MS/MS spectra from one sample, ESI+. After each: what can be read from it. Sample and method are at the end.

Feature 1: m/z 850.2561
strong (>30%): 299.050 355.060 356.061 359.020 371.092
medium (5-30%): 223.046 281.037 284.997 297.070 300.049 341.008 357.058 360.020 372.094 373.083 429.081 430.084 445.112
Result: Best ion formula, uncertain: C42H44NO18+. This ion alone may not settle the call. (p = 0.80). tR 7.6 min.
Fragment ions: 284.997 C6H7NO12+•; 360.020 C12H10NO12+; 371.092 C23H15O5+; 429.081 C21H17O10+; 445.112 C22H21O10+

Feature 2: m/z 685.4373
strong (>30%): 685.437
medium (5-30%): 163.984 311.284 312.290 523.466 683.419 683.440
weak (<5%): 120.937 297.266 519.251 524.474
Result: Ion formula C42H63NaO4P+; adduct and structure open. This ion alone may not settle the call. tR 8.2 min.

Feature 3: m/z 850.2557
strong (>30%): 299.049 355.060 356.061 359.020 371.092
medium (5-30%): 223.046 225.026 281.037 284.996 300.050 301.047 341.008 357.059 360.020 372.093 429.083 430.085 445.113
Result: Best ion formula, uncertain: C42H44NO18+. This ion alone may not settle the call. (p = 0.78). tR 7.7 min.
Fragment ions: 223.046 C7H11O8+; 284.996 C6H7NO12+•; 360.020 C12H10NO12+; 371.092 C23H15O5+; 429.083 C21H17O10+; 445.113 C22H21O10+

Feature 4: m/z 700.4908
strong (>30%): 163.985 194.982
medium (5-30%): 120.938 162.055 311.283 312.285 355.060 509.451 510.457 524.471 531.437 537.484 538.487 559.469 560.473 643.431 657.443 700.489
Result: Best ion formula, uncertain: C36H72NNaO8P+. Class: Glycerophospholipids. This scan alone may not settle the call. (p = 0.73). tR 7.4 min.
Structure candidates for C36H72NO8P [M+Na]+, most likely first: CCCCCCCCCCCCCCC(=O)OCC(COP(=O)(O)OCCNC)OC(=O)CCCCCCCCCCCCCC, p=24%; CCCCCCCCCCCCCCCC(=O)OC(COC(=O)CCCCCCCCCCCCC)COP(=O)(O)OCCNC, p=8%; CCCCCCCCCCCCCCCC(=O)OCC(COP(=O)(O)OCCNC)OC(=O)CCCCCCCCCCCCC, p=6%; other, p=62%
Fragment ions: 162.055 C9H8NO2+; 531.437 C32H60NaO4+; 537.484 C32H66NaO4+; 559.469 C34H64NaO4+; 643.431 C33H65NaO8P+; 700.489 precursor

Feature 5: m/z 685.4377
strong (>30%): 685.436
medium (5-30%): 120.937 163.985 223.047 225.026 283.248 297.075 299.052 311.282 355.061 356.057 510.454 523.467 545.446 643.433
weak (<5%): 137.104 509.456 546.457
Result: Ion formula C42H63NaO4P+; adduct and structure open. This ion alone may not settle the call. tR 7.5 min.

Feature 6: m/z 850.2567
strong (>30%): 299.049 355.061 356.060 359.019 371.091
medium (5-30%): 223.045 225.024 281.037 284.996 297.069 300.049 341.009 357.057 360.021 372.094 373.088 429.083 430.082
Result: Best ion formula, uncertain: C42H44NO18+. This ion alone may not settle the call. (p = 0.78). tR 7.6 min.
Fragment ions: 223.045 C7H11O8+; 225.024 C6H9O9+; 281.037 C8H11NO10+•; 284.996 C6H7NO12+•; 371.091 C23H15O5+; 429.083 C21H17O10+; 430.082 C13H20NO15+

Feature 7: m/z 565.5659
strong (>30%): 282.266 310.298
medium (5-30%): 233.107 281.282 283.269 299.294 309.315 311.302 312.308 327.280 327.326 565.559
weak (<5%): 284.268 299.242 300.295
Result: Formula candidates: C36H73N2O2+ (59% of fragment height). tR 7.7 min.

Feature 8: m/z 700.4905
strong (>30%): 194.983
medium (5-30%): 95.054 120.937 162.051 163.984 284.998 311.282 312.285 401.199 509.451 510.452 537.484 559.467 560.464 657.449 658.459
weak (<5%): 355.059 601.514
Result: Ion formula C36H72NNaO8P+; adduct and structure open. This ion alone may not settle the call. tR 7.5 min.

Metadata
Species: Staphylococcus sp.
Mass spectrometer: impact HD
Setting: human skin isolate
Medium: TSB
Material: culture extract of skin isolate
Extract: SPE HLB, 100% MeOH elution
Study: Human Skin Microbiome Isolates
Accession: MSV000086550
